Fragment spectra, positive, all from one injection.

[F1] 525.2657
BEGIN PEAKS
70.065; 35 C4H8N+
86.096; 12 C5H12N+
129.103; 3
130.049; 8 C5H8NO3+
147.076; 24 C5H11N2O3+
183.148; 8
211.144; 6 C11H19N2O2+
217.119; 15
226.119; 4
227.103; 6
244.129; 100 C10H18N3O4+
245.132; 11
314.171; 17 C14H24N3O5+
525.267; 15 precursor
END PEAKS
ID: Best ion formula, uncertain: C23H37N6O8+. Retention 3.8 min.

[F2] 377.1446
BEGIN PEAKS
70.065; 27 C4H8N+
84.080; 10 C5H10N+
86.059; 12 C4H8NO+
86.096; 9 C5H12N+
112.075; 24 C6H10NO+
131.081; 13 C5H11N2O2+
172.086; 18 C10H10N3+
183.149; 7
198.066; 8 C11H8N3O+
243.087; 51
244.092; 9
305.163; 8
367.207; 8
377.145; 100 precursor
END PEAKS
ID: Likely Riboflavin, Cc1cc2nc3c(=O)[nH]c(=O)nc-3n(CC(O)C(O)C(O)CO)c2cc1C (C17H20N4O6, [M+H]+). Class: Pteridines and derivatives. Retention 3.8 min.
Ranked candidates for C17H20N4O6 [M+H]+: Riboflavin, Cc1cc2nc3c(=O)[nH]c(=O)nc-3n(CC(O)C(O)C(O)CO)c2cc1C (0.76); Cc1cc2nc3[nH]c(=O)n(CC(O)C(O)C(O)CO)c(=O)c3nc2cc1C (0.03); Cc1cccc2c1nc1c(=O)n(C)c(=O)nc-1n2CC(O)C(O)C(O)CO (0.03); none of these (0.18)

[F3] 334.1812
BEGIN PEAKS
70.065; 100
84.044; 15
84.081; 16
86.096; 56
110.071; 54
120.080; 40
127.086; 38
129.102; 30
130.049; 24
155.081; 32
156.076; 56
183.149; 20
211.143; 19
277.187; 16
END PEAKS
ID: Low-mass fragments fit 130.049 C5H8NO3+, 86.096 C5H12N+, 84.081 C5H10N+, 84.044 C4H6NO+, 70.065 C4H8N+. No formula scored well. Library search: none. Retention 3.8 min.

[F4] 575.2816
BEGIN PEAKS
70.065; 58 C4H8N+
110.071; 33 C5H8N3+
120.080; 39
183.149; 32
211.144; 18 C11H19N2O2+
217.132; 20 C13H17N2O+
223.156; 38 C11H19N4O+
226.118; 18 C10H16N3O3+
245.129; 13 C14H17N2O2+
251.150; 13
331.161; 25 C13H23N4O6+
428.213; 15 C18H30N5O7+
447.257; 20
575.283; 100 precursor
END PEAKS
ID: [M+H]+ of C27H38N6O8; probably NC(=O)CCC(NC(=O)C1CCCN1C(=O)C1CCCN1C(=O)C(N)Cc1ccccc1)C(=O)NC(CO)C(=O)O or a near isomer. Class: Polypeptides. Retention 3.8 min.
Ranked candidates for C27H38N6O8 [M+H]+: NC(=O)CCC(NC(=O)C1CCCN1C(=O)C1CCCN1C(=O)C(N)Cc1ccccc1)C(=O)NC(CO)C(=O)O (0.74); none of these (0.26)

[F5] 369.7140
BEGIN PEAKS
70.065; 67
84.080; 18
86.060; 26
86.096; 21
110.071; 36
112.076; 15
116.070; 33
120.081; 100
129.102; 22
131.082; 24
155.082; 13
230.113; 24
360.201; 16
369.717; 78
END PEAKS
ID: Low-mass fragments fit 129.102 C6H13N2O+, 116.070 C5H10NO2+, 112.076 C6H10NO+, 86.096 C5H12N+, 86.060 C4H8NO+, 84.080 C5H10N+, 70.065 C4H8N+. No formula scored well. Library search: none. Retention 3.8 min.

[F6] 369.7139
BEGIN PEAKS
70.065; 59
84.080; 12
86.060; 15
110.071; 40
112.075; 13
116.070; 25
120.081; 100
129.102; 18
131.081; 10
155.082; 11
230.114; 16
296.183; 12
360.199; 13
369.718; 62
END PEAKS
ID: Low-mass fragments fit 116.070 C5H10NO2+, 86.060 C4H8NO+, 84.080 C5H10N+, 70.065 C4H8N+. No formula scored well. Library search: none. Retention 3.9 min.

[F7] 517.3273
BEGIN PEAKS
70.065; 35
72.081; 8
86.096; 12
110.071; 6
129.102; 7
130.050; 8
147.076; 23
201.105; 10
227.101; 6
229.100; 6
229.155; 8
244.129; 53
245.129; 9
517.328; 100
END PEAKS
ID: Low-mass fragments fit 130.050 C5H8NO3+, 110.071 C5H8N3+, 86.096 C5H12N+, 72.081 C4H10N+, 70.065 C4H8N+. Candidate ion formulas, none certain: C26H49N2O6S+ (score 0.11, explains 92%). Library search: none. Retention 3.9 min.

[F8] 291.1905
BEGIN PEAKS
70.065; 32 C4H8N+
84.080; 48 C5H10N+
86.060; 40 C4H8NO+
114.055; 38 C5H8NO2+
116.070; 49 C5H10NO2+
123.066; 21
131.081; 77 C5H11N2O2+
149.092; 28 C5H13N2O3+
230.116; 16
261.098; 32
273.181; 33 C13H25N2O4+
275.114; 23
289.212; 50
291.192; 100 precursor
END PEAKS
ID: C13H27N2O5+; most likely C13H26N2O5 as [M+H]+. No structure assigned. Retention 3.9 min.

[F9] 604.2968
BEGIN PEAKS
70.065; 23 C4H8N+
72.080; 6 C4H10N+
116.070; 12 C5H10NO2+
136.075; 30 C8H10NO+
169.133; 34 C9H17N2O+
197.128; 30 C10H17N2O2+
227.102; 28 C10H15N2O4+
229.117; 5 C10H17N2O4+
233.128; 24 C13H17N2O2+
261.123; 23 C14H17N2O3+
326.171; 14 C15H24N3O5+
360.192; 5 C19H26N3O4+
489.234; 8 C24H33N4O7+
604.297; 100 precursor
END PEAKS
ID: [M+H]+ of C29H41N5O9; probably beta-casochemotide-1, CC(C)C(NC(=O)C1CCCN1C(=O)C(N)Cc1ccc(O)cc1)C(=O)NC(CCC(=O)O)C(=O)N1CCCC1C(=O)O or a near isomer. Class: Polypeptides. Retention 3.9 min.
Ranked candidates for C29H41N5O9 [M+H]+: beta-casochemotide-1, CC(C)C(NC(=O)C1CCCN1C(=O)C(N)Cc1ccc(O)cc1)C(=O)NC(CCC(=O)O)C(=O)N1CCCC1C(=O)O (0.77); none of these (0.23)

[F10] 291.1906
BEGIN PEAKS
70.065; 37 C4H8N+
84.081; 69 C5H10N+
86.060; 53 C4H8NO+
114.054; 44 C5H8NO2+
116.070; 65 C5H10NO2+
123.066; 24
131.081; 89 C5H11N2O2+
149.092; 32 C5H13N2O3+
230.116; 23
261.098; 36
273.181; 35 C13H25N2O4+
275.113; 25
289.212; 50
291.191; 100 precursor
END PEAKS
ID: C13H27N2O5+; most likely C13H26N2O5 as [M+H]+. No structure assigned. Retention 3.9 min.

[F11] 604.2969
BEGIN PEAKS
70.065; 23 C4H8N+
72.080; 7 C4H10N+
116.070; 12 C5H10NO2+
136.075; 29 C8H10NO+
169.133; 32 C9H17N2O+
197.128; 29 C10H17N2O2+
227.102; 31 C10H15N2O4+
229.118; 5 C10H17N2O4+
233.128; 24 C13H17N2O2+
261.123; 23 C14H17N2O3+
326.171; 14 C15H24N3O5+
360.193; 5
489.234; 9 C24H33N4O7+
604.297; 100 precursor
END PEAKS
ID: [M+H]+ of C29H41N5O9; probably beta-casochemotide-1, CC(C)C(NC(=O)C1CCCN1C(=O)C(N)Cc1ccc(O)cc1)C(=O)NC(CCC(=O)O)C(=O)N1CCCC1C(=O)O or a near isomer. Class: Polypeptides. Retention 3.9 min.
Ranked candidates for C29H41N5O9 [M+H]+: beta-casochemotide-1, CC(C)C(NC(=O)C1CCCN1C(=O)C(N)Cc1ccc(O)cc1)C(=O)NC(CCC(=O)O)C(=O)N1CCCC1C(=O)O (0.76); none of these (0.24)

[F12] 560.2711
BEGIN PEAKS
70.065; 63 C4H8N+
104.053; 13
120.081; 27
141.102; 37 C7H13N2O+
169.097; 36 C8H13N2O2+
185.093; 12 C8H13N2O3+
203.102; 7 C8H15N2O4+
217.132; 13 C13H17N2O+
229.154; 99 C11H21N2O3+
245.113; 77 C10H17N2O5+
246.116; 9
360.195; 12 C24H26NO2+
558.339; 9
560.271; 100 precursor
END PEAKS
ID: [M+H]+ of C27H37N5O8; probably CC(N)C(=O)N1CCCC1C(=O)NC(Cc1ccccc1)C(=O)N1CCCC1C(=O)NC(CCC(=O)O)C(=O)O or a near isomer. Retention 3.9 min.
Ranked candidates for C27H37N5O8 [M+H]+: CC(N)C(=O)N1CCCC1C(=O)NC(Cc1ccccc1)C(=O)N1CCCC1C(=O)NC(CCC(=O)O)C(=O)O (0.73); none of these (0.27)

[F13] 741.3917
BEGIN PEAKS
70.065; 18 C4H8N+
155.081; 23 C7H11N2O2+
183.149; 17
217.133; 24 C13H17N2O+
230.113; 50
244.166; 14 C11H22N3O3+
245.129; 9 C14H17N2O2+
252.135; 12 C12H18N3O3+
284.132; 9
302.150; 8 C16H20N3O3+
337.223; 32
365.218; 18
484.292; 15
741.392; 100 precursor
END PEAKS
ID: C36H53N8O9+; most likely C36H52N8O9 as [M+H]+. No structure assigned. Retention 3.9 min.
Ranked candidates for C36H52N8O9 [M+H]+: CCC(C)C(NC(=O)C1CCCN1C(=O)CNC(=O)C1CCCN1C(=O)C(N)Cc1ccccc1)C(=O)N1CCCC1C(=O)NC(CC(N)=O)C(=O)O (0.47); none of these (0.53)

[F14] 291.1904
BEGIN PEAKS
70.065; 33 C4H8N+
84.081; 15 C5H10N+
86.060; 41 C4H8NO+
114.055; 42 C5H8NO2+
116.070; 55 C5H10NO2+
123.066; 24
131.081; 84 C5H11N2O2+
149.092; 32 C5H13N2O3+
230.117; 18
245.104; 15
261.099; 34
273.181; 32 C13H25N2O4+
275.114; 21
291.192; 100 precursor
END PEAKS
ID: C13H27N2O5+; most likely C13H26N2O5 as [M+H]+. No structure assigned. Retention 3.9 min.

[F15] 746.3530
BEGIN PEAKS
70.065; 20 C4H8N+
129.102; 8 C6H13N2O+
147.112; 10 C6H15N2O2+
167.081; 6 C8H11N2O2+
195.076; 6 C9H11N2O3+
217.133; 61 C13H17N2O+
218.137; 9
226.155; 15 C11H20N3O2+
244.165; 85 C11H22N3O3+
245.169; 11
259.075; 21
292.130; 8
682.356; 8
746.354; 100 precursor
END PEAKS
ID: C35H52N7O9S+; most likely C35H51N7O9S as [M+H]+. No structure assigned. Class: Polypeptides. Retention 3.9 min.
Ranked candidates for C35H51N7O9S [M+H]+: CS(=O)CCC(NC(=O)C1CCC(=O)N1)C(=O)N1CCCC1C(=O)NC(Cc1ccccc1)C(=O)N1CCCC1C(=O)NC(CCCCN)C(=O)O (in silico) (0.20); none of these (0.80)

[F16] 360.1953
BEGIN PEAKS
70.065; 83 C4H8N+
84.081; 16 C5H10N+
86.096; 21 C5H12N+
103.054; 7 C8H7+
116.070; 22 C5H10NO2+
120.081; 100
121.084; 8
129.102; 25 C6H13N2O+
217.134; 36 C13H17N2O+
229.155; 15 C11H21N2O3+
245.128; 51 C14H17N2O2+
246.131; 7
263.140; 10 C14H19N2O3+
360.195; 43 precursor
END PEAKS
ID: C16H30N3O4S+; most likely C16H29N3O4S as [M+H]+. No structure assigned. A better scan would help confirm this. Retention 3.9 min.
Ranked candidates for C16H29N3O4S [M+H]+: Met-Pro-Leu, CSCCC(N)C(=O)N1CCCC1C(=O)NC(CC(C)C)C(=O)O (0.14); Met-Pro-Ile, CCC(C)C(NC(=O)C1CCCN1C(=O)C(N)CCSC)C(=O)O (0.12); none of these (0.74)

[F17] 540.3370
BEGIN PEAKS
70.065; 62 C4H8N+
86.096; 36 C5H12N+
98.060; 15 C5H8NO+
110.071; 9 C5H8N3+
126.055; 19 C6H8NO2+
129.102; 9 C6H13N2O+
183.149; 59
195.113; 10 C10H15N2O2+
211.144; 47 C11H19N2O2+
233.150; 10 C10H21N2O4+
244.129; 8 C10H18N3O4+
330.203; 24 C15H28N3O5+
427.256; 21
540.338; 100 precursor
END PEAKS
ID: Tentatively CCC(C)C(N)C(=O)N1CCCC1C(=O)N1CCCC1C(=O)NC(CC(C)C)C(=O)NC(C(=O)O)C(C)O or a related isomer (C26H45N5O7, [M+H]+). Class: Polypeptides. Retention 3.9 min.
Ranked candidates for C26H45N5O7 [M+H]+: CCC(C)C(N)C(=O)N1CCCC1C(=O)N1CCCC1C(=O)NC(CC(C)C)C(=O)NC(C(=O)O)C(C)O (0.28); CCC(C)C(N)C(=O)N1CCCC1C(=O)N1CCCC1C(=O)NC(C(=O)NC(C(=O)O)C(C)O)C(C)CC (in silico) (0.03); CC(C)CC(N)C(=O)N1CCCC1C(=O)N1CCCC1C(=O)NC(CC(C)C)C(=O)NC(C(=O)O)C(C)O (in silico) (0.03); none of these (0.66)

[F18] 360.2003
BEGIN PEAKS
70.065; 52 C4H8N+
84.080; 15 C5H10N+
86.096; 17 C5H12N+
103.054; 8 C8H7+
116.071; 19 C5H10NO2+
120.081; 100
121.084; 9
129.102; 23
217.134; 26
229.155; 7
245.129; 39
246.131; 6
263.140; 8
360.197; 33
END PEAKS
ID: Best ion formula, uncertain: C17H30NO7+. This spectrum alone may not be enough to confirm it. Retention 3.9 min.

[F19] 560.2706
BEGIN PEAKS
70.065; 51 C4H8N+
104.053; 10
120.081; 24
141.102; 40 C7H13N2O+
169.097; 32 C8H13N2O2+
185.092; 7 C8H13N2O3+
217.133; 12 C13H17N2O+
229.155; 71 C11H21N2O3+
245.113; 81 C10H17N2O5+
246.116; 9
316.163; 7 C17H22N3O3+
360.196; 8 C24H26NO2+
392.183; 7
560.271; 100 precursor
END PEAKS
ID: [M+H]+ of C27H37N5O8; probably CC(N)C(=O)N1CCCC1C(=O)NC(Cc1ccccc1)C(=O)N1CCCC1C(=O)NC(CCC(=O)O)C(=O)O or a near isomer. Retention 4.0 min.
Ranked candidates for C27H37N5O8 [M+H]+: CC(N)C(=O)N1CCCC1C(=O)NC(Cc1ccccc1)C(=O)N1CCCC1C(=O)NC(CCC(=O)O)C(=O)O (0.73); none of these (0.27)

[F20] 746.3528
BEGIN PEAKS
70.065; 22 C4H8N+
129.102; 8 C6H13N2O+
147.113; 11 C6H15N2O2+
167.081; 7 C8H11N2O2+
217.133; 65 C13H17N2O+
218.136; 9
226.155; 14 C11H20N3O2+
244.165; 90 C11H22N3O3+
245.128; 7 C14H17N2O2+
245.168; 10
259.074; 22
292.128; 9
682.355; 8
746.353; 100 precursor
END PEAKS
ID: C35H52N7O9S+; most likely C35H51N7O9S as [M+H]+. No structure assigned. Class: Polypeptides. Retention 4.0 min.
Ranked candidates for C35H51N7O9S [M+H]+: CS(=O)CCC(NC(=O)C1CCC(=O)N1)C(=O)N1CCCC1C(=O)NC(Cc1ccccc1)C(=O)N1CCCC1C(=O)NC(CCCCN)C(=O)O (in silico) (0.20); none of these (0.80)

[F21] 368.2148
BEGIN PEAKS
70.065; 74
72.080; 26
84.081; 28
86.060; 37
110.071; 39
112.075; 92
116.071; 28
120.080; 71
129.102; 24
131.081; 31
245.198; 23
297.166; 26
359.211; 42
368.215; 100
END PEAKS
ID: Low-mass fragments fit 131.081 C5H11N2O2+, 116.071 C5H10NO2+, 86.060 C4H8NO+, 84.081 C5H10N+, 72.080 C4H10N+, 70.065 C4H8N+. No formula scored well. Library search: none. Retention 4.0 min.

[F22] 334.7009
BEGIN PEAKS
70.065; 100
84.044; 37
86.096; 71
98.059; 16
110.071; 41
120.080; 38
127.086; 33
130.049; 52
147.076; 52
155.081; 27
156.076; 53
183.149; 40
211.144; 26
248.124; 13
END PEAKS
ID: Low-mass fragments fit 130.049 C5H8NO3+, 86.096 C5H12N+, 84.044 C4H6NO+, 70.065 C4H8N+. No formula scored well. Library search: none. Retention 4.0 min.

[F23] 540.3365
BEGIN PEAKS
70.065; 69 C4H8N+
86.096; 31 C5H12N+
98.060; 12 C5H8NO+
126.055; 14 C6H8NO2+
129.102; 7 C6H13N2O+
183.149; 49
184.152; 7
195.112; 7 C10H15N2O2+
211.144; 43 C11H19N2O2+
233.149; 8 C10H21N2O4+
308.196; 6 C16H26N3O3+
330.203; 22
427.255; 22 C20H35N4O6+
540.338; 100 precursor
END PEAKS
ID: Tentatively CCC(C)C(N)C(=O)N1CCCC1C(=O)N1CCCC1C(=O)NC(CC(C)C)C(=O)NC(C(=O)O)C(C)O or a related isomer (C26H45N5O7, [M+H]+). Class: Polypeptides. Retention 4.0 min.
Ranked candidates for C26H45N5O7 [M+H]+: CCC(C)C(N)C(=O)N1CCCC1C(=O)N1CCCC1C(=O)NC(CC(C)C)C(=O)NC(C(=O)O)C(C)O (0.28); CCC(C)C(N)C(=O)N1CCCC1C(=O)N1CCCC1C(=O)NC(C(=O)NC(C(=O)O)C(C)O)C(C)CC (in silico) (0.03); CC(C)CC(N)C(=O)N1CCCC1C(=O)N1CCCC1C(=O)NC(CC(C)C)C(=O)NC(C(=O)O)C(C)O (in silico) (0.03); none of these (0.66)

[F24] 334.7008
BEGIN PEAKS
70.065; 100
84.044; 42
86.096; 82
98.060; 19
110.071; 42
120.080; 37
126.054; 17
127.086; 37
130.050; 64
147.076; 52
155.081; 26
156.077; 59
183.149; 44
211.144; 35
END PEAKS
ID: Low-mass fragments fit 130.050 C5H8NO3+, 86.096 C5H12N+, 84.044 C4H6NO+, 70.065 C4H8N+. No formula scored well. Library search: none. Retention 4.0 min.

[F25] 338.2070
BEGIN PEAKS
70.064; 39 C4H8N+
72.081; 13 C4H10N+
84.081; 11 C5H10N+
98.096; 48 C6H12N+
110.071; 14 C5H8N3+
118.086; 8 C5H12NO2+
120.080; 24
128.070; 64 C6H10NO2+
167.154; 51 C10H19N2+
195.149; 36 C11H19N2O+
223.144; 100 C12H19N2O2+
224.147; 14
241.154; 14 C12H21N2O3+
338.207; 61 precursor
END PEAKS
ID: Best ion formula, uncertain: C17H28N3O4+. Retention 4.0 min.

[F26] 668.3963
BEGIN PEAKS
70.065; 22 C4H8N+
86.096; 15 C5H12N+
98.060; 7 C5H8NO+
126.055; 10 C6H8NO2+
147.076; 7 C5H11N2O3+
183.149; 29
211.144; 26 C11H19N2O2+
248.124; 21
308.197; 16 C16H26N3O3+
312.192; 8
377.145; 7 C17H21N4O6+
458.260; 11 C20H36N5O7+
555.313; 18 C25H43N6O8+
668.397; 100 precursor
END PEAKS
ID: Tentatively CCC(C)C(N)C(=O)N1CCCC1C(=O)N1CCCC1C(=O)NC(CC(C)C)C(=O)NC(C(=O)NC(CCC(N)=O)C(=O)O)C(C)O or a related isomer (C31H53N7O9, [M+H]+). Class: Polypeptides. Retention 4.0 min.
Ranked candidates for C31H53N7O9 [M+H]+: CCC(C)C(N)C(=O)N1CCCC1C(=O)N1CCCC1C(=O)NC(CC(C)C)C(=O)NC(C(=O)NC(CCC(N)=O)C(=O)O)C(C)O (0.19); none of these (0.81)

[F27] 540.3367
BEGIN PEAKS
70.065; 50 C4H8N+
86.096; 29 C5H12N+
98.060; 11 C5H8NO+
126.054; 11 C6H8NO2+
183.149; 50
195.112; 9 C10H15N2O2+
211.144; 51 C11H19N2O2+
212.147; 6
233.149; 7 C10H21N2O4+
308.196; 7 C16H26N3O3+
312.192; 6 C15H26N3O4+
330.202; 23 C15H28N3O5+
427.255; 23 C20H35N4O6+
540.337; 100 precursor
END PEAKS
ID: Tentatively CCC(C)C(N)C(=O)N1CCCC1C(=O)N1CCCC1C(=O)NC(CC(C)C)C(=O)NC(C(=O)O)C(C)O or a related isomer (C26H45N5O7, [M+H]+). Class: Polypeptides. Retention 4.0 min.
Ranked candidates for C26H45N5O7 [M+H]+: CCC(C)C(N)C(=O)N1CCCC1C(=O)N1CCCC1C(=O)NC(CC(C)C)C(=O)NC(C(=O)O)C(C)O (0.28); CCC(C)C(N)C(=O)N1CCCC1C(=O)N1CCCC1C(=O)NC(C(=O)NC(C(=O)O)C(C)O)C(C)CC (in silico) (0.03); CC(C)CC(N)C(=O)N1CCCC1C(=O)N1CCCC1C(=O)NC(CC(C)C)C(=O)NC(C(=O)O)C(C)O (in silico) (0.03); none of these (0.66)

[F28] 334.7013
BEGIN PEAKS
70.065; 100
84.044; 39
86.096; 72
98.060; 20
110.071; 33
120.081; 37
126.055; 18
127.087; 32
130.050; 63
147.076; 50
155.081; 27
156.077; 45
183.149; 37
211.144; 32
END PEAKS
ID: Low-mass fragments fit 130.050 C5H8NO3+, 126.055 C6H8NO2+, 86.096 C5H12N+, 84.044 C4H6NO+, 70.065 C4H8N+. No formula scored well. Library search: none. Retention 4.0 min.

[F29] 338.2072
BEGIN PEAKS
70.065; 44 C4H8N+
72.080; 14 C4H10N+
84.080; 9 C5H10N+
98.097; 42 C6H12N+
100.076; 8 C5H10NO+
110.071; 14 C5H8N3+
120.081; 20
128.070; 53 C6H10NO2+
167.154; 50 C10H19N2+
195.149; 39 C11H19N2O+
223.144; 100 C12H19N2O2+
224.147; 14
241.155; 15 C12H21N2O3+
338.208; 51 precursor
END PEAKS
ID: Best ion formula, uncertain: C17H28N3O4+. Retention 4.0 min.

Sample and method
Source: Burkholderia
Acquired on: impact
Medium: LB
Time: 48 h
Extract: solid-phase extraction
Strain: Burkholderia thailandensis E264
Study: Burkholderia trimethoprim LB
